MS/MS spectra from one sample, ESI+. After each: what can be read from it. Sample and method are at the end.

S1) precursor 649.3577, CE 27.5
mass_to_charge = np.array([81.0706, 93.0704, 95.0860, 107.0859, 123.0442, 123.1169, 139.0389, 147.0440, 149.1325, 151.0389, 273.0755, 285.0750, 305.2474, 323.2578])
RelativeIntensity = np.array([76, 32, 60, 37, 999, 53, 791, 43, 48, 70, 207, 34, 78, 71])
Ion formula probably C35H53O11+.
Assigned peaks: m/z 81.0706 C6H9+ | m/z 95.0860 C7H11+ | m/z 123.0442 C7H7O2+ | m/z 123.1169 C9H15+ | m/z 139.0389 C7H7O3+ | m/z 147.0440 C9H7O2+ | m/z 149.1325 C11H17+ | m/z 151.0389 C8H7O3+ | m/z 273.0755 C15H13O5+ | m/z 305.2474 C20H33O2+ | m/z 323.2578 C20H35O3+

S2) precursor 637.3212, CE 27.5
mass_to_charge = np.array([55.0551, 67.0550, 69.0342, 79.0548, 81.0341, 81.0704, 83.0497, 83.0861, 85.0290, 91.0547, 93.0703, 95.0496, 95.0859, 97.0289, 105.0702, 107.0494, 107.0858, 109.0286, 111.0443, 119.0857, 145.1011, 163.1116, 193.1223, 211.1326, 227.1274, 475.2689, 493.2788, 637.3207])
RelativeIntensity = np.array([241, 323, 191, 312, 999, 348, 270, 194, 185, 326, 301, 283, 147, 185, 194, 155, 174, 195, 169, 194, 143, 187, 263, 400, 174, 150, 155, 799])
Ion formula probably C33H49O12+.
Assigned peaks: m/z 55.0551 C4H7+ | m/z 67.0550 C5H7+ | m/z 69.0342 C4H5O+ | m/z 79.0548 C6H7+ | m/z 81.0341 C5H5O+ | m/z 81.0704 C6H9+ | m/z 83.0497 C5H7O+ | m/z 83.0861 C6H11+ | m/z 85.0290 C4H5O2+ | m/z 91.0547 C7H7+ | m/z 93.0703 C7H9+ | m/z 95.0496 C6H7O+ | m/z 95.0859 C7H11+ | m/z 97.0289 C5H5O2+ | m/z 105.0702 C8H9+ | m/z 107.0494 C7H7O+ | m/z 107.0858 C8H11+ | m/z 109.0286 C6H5O2+ | m/z 111.0443 C6H7O2+ | m/z 119.0857 C9H11+ | m/z 145.1011 C11H13+ | m/z 163.1116 C11H15O+ | m/z 193.1223 C12H17O2+ | m/z 211.1326 C12H19O3+ | m/z 227.1274 C12H19O4+ | m/z 475.2689 C27H39O7+ | m/z 493.2788 C27H41O8+ | m/z 637.3207 C33H49O12+ precursor

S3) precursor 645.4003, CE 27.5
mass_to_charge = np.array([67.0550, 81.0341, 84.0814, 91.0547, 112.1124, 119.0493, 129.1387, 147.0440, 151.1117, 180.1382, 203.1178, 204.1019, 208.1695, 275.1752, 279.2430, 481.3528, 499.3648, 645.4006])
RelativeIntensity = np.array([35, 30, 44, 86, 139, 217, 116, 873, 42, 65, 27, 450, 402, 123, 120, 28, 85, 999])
Likely formula C38H52N4O5 ([M+H]+, ion C38H53N4O5+).
Assigned peaks: m/z 67.0550 C5H7+ | m/z 84.0814 C5H10N+ | m/z 91.0547 C7H7+ | m/z 112.1124 C7H14N+ | m/z 119.0493 C8H7O+ | m/z 129.1387 C7H17N2+ | m/z 147.0440 C9H7O2+ | m/z 151.1117 C10H15O+ | m/z 180.1382 C11H18NO+ | m/z 204.1019 C12H14NO2+ | m/z 208.1695 C13H22NO+ | m/z 275.1752 C16H23N2O2+ | m/z 279.2430 C17H31N2O+ | m/z 499.3648 C29H47N4O3+ | m/z 645.4006 C38H53N4O5+ precursor

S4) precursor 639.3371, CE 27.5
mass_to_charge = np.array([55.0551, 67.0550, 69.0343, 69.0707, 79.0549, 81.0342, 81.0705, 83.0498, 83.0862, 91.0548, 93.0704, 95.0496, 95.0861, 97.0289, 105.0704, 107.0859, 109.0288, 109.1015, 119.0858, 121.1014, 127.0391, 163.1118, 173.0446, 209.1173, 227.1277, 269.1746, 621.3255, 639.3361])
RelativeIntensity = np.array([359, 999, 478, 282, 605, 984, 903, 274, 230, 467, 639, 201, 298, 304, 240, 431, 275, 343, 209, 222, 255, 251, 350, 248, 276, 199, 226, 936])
Small ions: 173.0446 C7H9O5+, 163.1118 C11H15O+, 127.0391 C6H7O3+, 121.1014 C9H13+, 119.0858 C9H11+, 109.1015 C8H13+, 109.0288 C6H5O2+, 107.0859 C8H11+, 105.0704 C8H9+, 97.0289 C5H5O2+, 95.0861 C7H11+, 95.0496 C6H7O+, 93.0704 C7H9+, 91.0548 C7H7+, 83.0498 C5H7O+, 81.0705 C6H9+, 79.0549 C6H7+. Often a marker: 91.0548 (benzyl or tropylium); isomers are possible.

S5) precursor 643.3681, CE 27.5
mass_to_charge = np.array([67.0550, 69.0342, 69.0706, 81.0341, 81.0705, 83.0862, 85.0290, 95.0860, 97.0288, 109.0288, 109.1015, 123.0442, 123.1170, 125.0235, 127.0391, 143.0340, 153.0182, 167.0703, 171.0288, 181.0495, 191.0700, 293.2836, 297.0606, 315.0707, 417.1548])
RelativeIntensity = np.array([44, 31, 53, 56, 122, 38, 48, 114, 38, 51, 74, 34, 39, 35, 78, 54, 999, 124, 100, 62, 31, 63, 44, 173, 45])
Ion formula probably C33H55O12+.
Assigned peaks: m/z 67.0550 C5H7+ | m/z 69.0706 C5H9+ | m/z 81.0341 C5H5O+ | m/z 81.0705 C6H9+ | m/z 85.0290 C4H5O2+ | m/z 95.0860 C7H11+ | m/z 109.0288 C6H5O2+ | m/z 109.1015 C8H13+ | m/z 127.0391 C6H7O3+ | m/z 143.0340 C6H7O4+ | m/z 153.0182 C7H5O4+ | m/z 167.0703 C9H11O3+ | m/z 171.0288 C7H7O5+ | m/z 181.0495 C9H9O4+ | m/z 293.2836 C20H37O+ | m/z 297.0606 C13H13O8+ | m/z 315.0707 C13H15O9+

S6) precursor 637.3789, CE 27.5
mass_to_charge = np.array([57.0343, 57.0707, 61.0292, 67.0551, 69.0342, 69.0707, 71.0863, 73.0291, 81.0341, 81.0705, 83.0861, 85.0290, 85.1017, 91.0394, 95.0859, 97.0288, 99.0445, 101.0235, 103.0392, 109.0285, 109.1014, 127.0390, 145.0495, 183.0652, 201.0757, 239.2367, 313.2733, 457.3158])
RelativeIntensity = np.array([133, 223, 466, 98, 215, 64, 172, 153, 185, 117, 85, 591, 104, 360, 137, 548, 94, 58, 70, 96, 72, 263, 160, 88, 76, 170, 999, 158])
Ion formula probably C31H57O13+.
Assigned peaks: m/z 57.0343 C3H5O+ | m/z 57.0707 C4H9+ | m/z 61.0292 C2H5O2+ | m/z 67.0551 C5H7+ | m/z 69.0342 C4H5O+ | m/z 69.0707 C5H9+ | m/z 71.0863 C5H11+ | m/z 73.0291 C3H5O2+ | m/z 81.0341 C5H5O+ | m/z 81.0705 C6H9+ | m/z 83.0861 C6H11+ | m/z 85.0290 C4H5O2+ | m/z 85.1017 C6H13+ | m/z 91.0394 C3H7O3+ | m/z 95.0859 C7H11+ | m/z 97.0288 C5H5O2+ | m/z 99.0445 C5H7O2+ | m/z 101.0235 C4H5O3+ | m/z 103.0392 C4H7O3+ | m/z 109.0285 C6H5O2+ | m/z 109.1014 C8H13+ | m/z 127.0390 C6H7O3+ | m/z 145.0495 C6H9O4+ | m/z 183.0652 C9H11O4+ | m/z 201.0757 C9H13O5+ | m/z 239.2367 C16H31O+ | m/z 313.2733 C19H37O3+ | m/z 457.3158 C25H45O7+

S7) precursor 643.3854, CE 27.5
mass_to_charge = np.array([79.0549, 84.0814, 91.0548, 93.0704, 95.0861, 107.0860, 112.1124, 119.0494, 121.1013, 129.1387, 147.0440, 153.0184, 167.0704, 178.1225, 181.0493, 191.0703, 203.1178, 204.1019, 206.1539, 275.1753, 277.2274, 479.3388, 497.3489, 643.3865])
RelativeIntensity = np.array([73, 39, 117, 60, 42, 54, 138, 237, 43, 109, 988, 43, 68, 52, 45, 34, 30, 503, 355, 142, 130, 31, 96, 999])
Tentative formulas, best first: C38H51N4O5+ (100% of fragment height). Small ions: 129.1387 C7H17N2+, 112.1124 C7H14N+, 107.0860 C8H11+, 93.0704 C7H9+, 91.0548 C7H7+, 79.0549 C6H7+.

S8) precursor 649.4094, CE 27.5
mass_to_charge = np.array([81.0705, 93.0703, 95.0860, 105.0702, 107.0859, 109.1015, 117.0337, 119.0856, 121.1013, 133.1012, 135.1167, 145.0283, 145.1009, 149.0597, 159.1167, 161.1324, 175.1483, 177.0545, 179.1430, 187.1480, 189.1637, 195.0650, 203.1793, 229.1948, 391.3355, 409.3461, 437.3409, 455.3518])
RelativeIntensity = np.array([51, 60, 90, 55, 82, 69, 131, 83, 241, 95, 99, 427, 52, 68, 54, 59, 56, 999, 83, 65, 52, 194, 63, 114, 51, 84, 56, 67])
Tentatively Eucalyptolic acid, COc1cc(C=CC(=O)OC2C(O)CC3(C)C(CCC4(C)C3CC=C3C5CC(C)(C)CCC5(C(=O)O)CCC34C)C2(C)C)ccc1O or a related isomer (C40H56O7, [M+H]+). Likely class: Prenol lipids.
Assigned peaks: m/z 81.0705 C6H9+ | m/z 93.0703 C7H9+ | m/z 95.0860 C7H11+ | m/z 105.0702 C8H9+ | m/z 107.0859 C8H11+ | m/z 109.1015 C8H13+ | m/z 117.0337 C8H5O+ | m/z 119.0856 C9H11+ | m/z 121.1013 C9H13+ | m/z 133.1012 C10H13+ | m/z 135.1167 C10H15+ | m/z 145.0283 C9H5O2+ | m/z 145.1009 C11H13+ | m/z 149.0597 C9H9O2+ | m/z 159.1167 C12H15+ | m/z 161.1324 C12H17+ | m/z 175.1483 C13H19+ | m/z 177.0545 C10H9O3+ | m/z 179.1430 C12H19O+ | m/z 187.1480 C14H19+ | m/z 189.1637 C14H21+ | m/z 195.0650 C10H11O4+ | m/z 203.1793 C15H23+ | m/z 229.1948 C17H25+ | m/z 391.3355 C29H43+ | m/z 409.3461 C29H45O+ | m/z 437.3409 C30H45O2+ | m/z 455.3518 C30H47O3+

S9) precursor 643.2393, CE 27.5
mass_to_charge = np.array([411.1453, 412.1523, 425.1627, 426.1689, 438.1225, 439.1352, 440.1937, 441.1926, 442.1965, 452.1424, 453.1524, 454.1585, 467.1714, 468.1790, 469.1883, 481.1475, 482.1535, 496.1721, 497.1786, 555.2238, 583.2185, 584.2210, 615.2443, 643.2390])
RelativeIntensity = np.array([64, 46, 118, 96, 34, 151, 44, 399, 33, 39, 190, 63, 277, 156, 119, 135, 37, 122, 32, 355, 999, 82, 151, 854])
Likely formula C34H34N4O9 ([M+H]+, ion C34H35N4O9+).
Assigned peaks: m/z 453.1524 C23H23N3O7+• | m/z 469.1883 C27H25N4O4+ | m/z 481.1475 C24H23N3O8+• | m/z 496.1721 C25H26N3O8+ | m/z 555.2238 C31H31N4O6+ | m/z 583.2185 C32H31N4O7+ | m/z 615.2443 C33H35N4O8+ | m/z 643.2390 C34H35N4O9+ precursor

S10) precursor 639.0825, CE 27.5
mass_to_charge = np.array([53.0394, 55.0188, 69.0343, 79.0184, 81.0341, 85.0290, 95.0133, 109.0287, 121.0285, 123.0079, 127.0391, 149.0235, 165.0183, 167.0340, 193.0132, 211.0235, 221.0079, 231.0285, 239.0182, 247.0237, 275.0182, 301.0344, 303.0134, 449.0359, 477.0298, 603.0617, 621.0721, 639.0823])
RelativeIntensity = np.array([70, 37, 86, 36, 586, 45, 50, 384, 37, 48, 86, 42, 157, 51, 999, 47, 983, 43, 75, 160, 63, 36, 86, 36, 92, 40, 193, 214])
Tentative formulas, best first: C26H23O19+ (93% of fragment height); C19H28O22P+ (93% of fragment height). If C26H23O19+: fragment formulas: 621.0721 C26H21O18+, 603.0617 C26H19O17+, 477.0298 C20H13O14+, 275.0182 C13H7O7+, 247.0237 C12H7O6+, 239.0182 C10H7O7+, 231.0285 C12H7O5+, 211.0235 C9H7O6+, 193.0132 C9H5O5+, 167.0340 C8H7O4+, 165.0183 C8H5O4+, 149.0235 C8H5O3+, 127.0391 C6H7O3+, 109.0287 C6H5O2+, 95.0133 C5H3O2+, 85.0290 C4H5O2+, 81.0341 C5H5O+, 69.0343 C4H5O+, 53.0394 C4H5+. Losses from the precursor: H2O to 621.0721.

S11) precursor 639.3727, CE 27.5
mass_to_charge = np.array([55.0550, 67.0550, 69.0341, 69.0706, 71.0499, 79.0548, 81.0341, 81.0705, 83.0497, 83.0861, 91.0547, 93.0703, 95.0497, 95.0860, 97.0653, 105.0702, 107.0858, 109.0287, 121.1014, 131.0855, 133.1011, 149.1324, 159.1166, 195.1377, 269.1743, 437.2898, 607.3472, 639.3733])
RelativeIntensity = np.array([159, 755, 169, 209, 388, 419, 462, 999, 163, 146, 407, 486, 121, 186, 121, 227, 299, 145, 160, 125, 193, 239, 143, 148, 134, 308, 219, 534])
Losses from the precursor: CH4O to 607.3472. Small ions: 159.1166 C12H15+, 149.1324 C11H17+, 133.1011 C10H13+, 131.0855 C10H11+, 121.1014 C9H13+, 109.0287 C6H5O2+, 107.0858 C8H11+, 105.0702 C8H9+, 97.0653 C6H9O+, 95.0860 C7H11+, 95.0497 C6H7O+, 93.0703 C7H9+, 91.0547 C7H7+, 83.0861 C6H11+, 83.0497 C5H7O+, 81.0705 C6H9+, 81.0341 C5H5O+, 79.0548 C6H7+, 69.0341 C4H5O+. Often a marker: 91.0547 (benzyl or tropylium); isomers are possible.

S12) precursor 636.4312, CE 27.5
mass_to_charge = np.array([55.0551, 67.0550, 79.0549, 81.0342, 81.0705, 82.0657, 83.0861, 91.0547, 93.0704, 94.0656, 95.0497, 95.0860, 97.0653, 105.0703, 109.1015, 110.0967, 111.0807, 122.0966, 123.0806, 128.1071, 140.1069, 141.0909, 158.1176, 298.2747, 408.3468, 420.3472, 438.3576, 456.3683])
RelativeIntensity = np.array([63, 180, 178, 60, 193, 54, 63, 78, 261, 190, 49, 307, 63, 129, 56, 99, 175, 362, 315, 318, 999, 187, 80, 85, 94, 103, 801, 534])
Tentative formulas, best first: C32H62NO11+ (88% of fragment height). If C32H62NO11+: main product ions: 456.3683 C26H50NO5+, 438.3576 C26H48NO4+, 408.3468 C25H46NO3+, 298.2747 C18H36NO2+, 158.1176 C8H16NO2+, 141.0909 C8H13O2+, 123.0806 C8H11O+, 111.0807 C7H11O+, 109.1015 C8H13+, 105.0703 C8H9+, 97.0653 C6H9O+, 95.0860 C7H11+, 95.0497 C6H7O+, 93.0704 C7H9+, 91.0547 C7H7+, 83.0861 C6H11+, 81.0705 C6H9+, 81.0342 C5H5O+, 79.0549 C6H7+, 67.0550 C5H7+, 55.0551 C4H7+. Losses from the precursor: C6H12O6 to 456.3683.

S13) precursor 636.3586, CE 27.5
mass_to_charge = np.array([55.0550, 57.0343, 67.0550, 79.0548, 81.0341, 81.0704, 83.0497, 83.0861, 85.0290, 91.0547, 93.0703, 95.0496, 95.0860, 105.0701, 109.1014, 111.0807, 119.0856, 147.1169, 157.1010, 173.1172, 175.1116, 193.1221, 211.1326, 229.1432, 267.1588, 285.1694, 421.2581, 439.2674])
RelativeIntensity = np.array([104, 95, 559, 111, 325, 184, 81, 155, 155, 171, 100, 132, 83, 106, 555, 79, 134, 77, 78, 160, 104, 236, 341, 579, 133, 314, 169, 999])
Likely formula C30H50O13 ([M+NH4]+, ion C30H54NO13+).
Assigned peaks: m/z 55.0550 C4H7+ | m/z 57.0343 C3H5O+ | m/z 67.0550 C5H7+ | m/z 79.0548 C6H7+ | m/z 81.0341 C5H5O+ | m/z 81.0704 C6H9+ | m/z 83.0497 C5H7O+ | m/z 83.0861 C6H11+ | m/z 85.0290 C4H5O2+ | m/z 91.0547 C7H7+ | m/z 93.0703 C7H9+ | m/z 95.0496 C6H7O+ | m/z 95.0860 C7H11+ | m/z 105.0701 C8H9+ | m/z 109.1014 C8H13+ | m/z 111.0807 C7H11O+ | m/z 119.0856 C9H11+ | m/z 147.1169 C11H15+ | m/z 157.1010 C12H13+ | m/z 173.1172 C9H17O3+ | m/z 175.1116 C12H15O+ | m/z 193.1221 C12H17O2+ | m/z 211.1326 C12H19O3+ | m/z 229.1432 C12H21O4+ | m/z 267.1588 C15H23O4+ | m/z 285.1694 C15H25O5+

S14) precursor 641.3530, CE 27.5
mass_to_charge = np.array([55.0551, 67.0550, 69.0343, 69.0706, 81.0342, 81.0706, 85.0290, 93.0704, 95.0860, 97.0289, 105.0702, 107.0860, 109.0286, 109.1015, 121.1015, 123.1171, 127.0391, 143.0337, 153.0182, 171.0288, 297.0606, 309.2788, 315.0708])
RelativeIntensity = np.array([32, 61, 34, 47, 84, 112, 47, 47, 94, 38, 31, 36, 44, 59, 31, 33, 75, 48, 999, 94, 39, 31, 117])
Ion formula probably C33H53O12+.
Assigned peaks: m/z 67.0550 C5H7+ | m/z 69.0706 C5H9+ | m/z 81.0342 C5H5O+ | m/z 81.0706 C6H9+ | m/z 85.0290 C4H5O2+ | m/z 93.0704 C7H9+ | m/z 95.0860 C7H11+ | m/z 109.0286 C6H5O2+ | m/z 109.1015 C8H13+ | m/z 127.0391 C6H7O3+ | m/z 143.0337 C6H7O4+ | m/z 153.0182 C7H5O4+ | m/z 171.0288 C7H7O5+ | m/z 315.0708 C13H15O9+

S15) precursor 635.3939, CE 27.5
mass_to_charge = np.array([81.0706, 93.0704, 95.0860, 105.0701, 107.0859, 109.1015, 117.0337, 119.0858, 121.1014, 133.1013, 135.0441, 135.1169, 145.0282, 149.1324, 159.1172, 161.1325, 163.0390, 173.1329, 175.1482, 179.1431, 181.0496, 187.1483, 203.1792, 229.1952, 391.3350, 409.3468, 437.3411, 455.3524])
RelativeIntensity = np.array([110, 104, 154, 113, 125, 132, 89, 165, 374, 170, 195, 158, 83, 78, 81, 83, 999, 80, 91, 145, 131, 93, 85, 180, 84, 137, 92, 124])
Tentatively CC1(C)CCC2(C(=O)O)CCC3(C)C(=CCC4C5(C)CC(O)C(OC(=O)C=Cc6ccc(O)c(O)c6)C(C)(C)C5CCC43C)C2C1 or a related isomer (C39H54O7, [M+H]+).
Candidates for C39H54O7 [M+H]+, with the chance of each: 0.08 2-O-caffeoyl maslinic acid, CC1(C)CCC2(C(=O)O)CCC3(C)C(=CCC4C5(C)CC(OC(=O)C=Cc6ccc(O)c(O)c6)C(O)C(C)(C)C5CCC43C)C2C1 | 0.03 CC1(C)CCC2(C(=O)O)CCC3(C)C(=CCC4C5(C)CC(O)C(OC(=O)C=Cc6ccc(O)c(O)c6)C(C)(C)C5CCC43C)C2C1 | 0.89 other
Assigned peaks: m/z 81.0706 C6H9+ | m/z 93.0704 C7H9+ | m/z 95.0860 C7H11+ | m/z 105.0701 C8H9+ | m/z 107.0859 C8H11+ | m/z 109.1015 C8H13+ | m/z 117.0337 C8H5O+ | m/z 119.0858 C9H11+ | m/z 121.1014 C9H13+ | m/z 133.1013 C10H13+ | m/z 135.0441 C8H7O2+ | m/z 135.1169 C10H15+ | m/z 145.0282 C9H5O2+ | m/z 149.1324 C11H17+ | m/z 159.1172 C12H15+ | m/z 161.1325 C12H17+ | m/z 163.0390 C9H7O3+ | m/z 173.1329 C13H17+ | m/z 175.1482 C13H19+ | m/z 179.1431 C12H19O+ | m/z 181.0496 C9H9O4+ | m/z 187.1483 C14H19+ | m/z 203.1792 C15H23+ | m/z 229.1952 C17H25+ | m/z 391.3350 C29H43+ | m/z 409.3468 C29H45O+ | m/z 437.3411 C30H45O2+ | m/z 455.3524 C30H47O3+

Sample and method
Study organism: Vernicia fordii
Instrument: Q Exactive
Project: Reference metabolome of Vernicia fordii, several tissues, redundant spectra removed
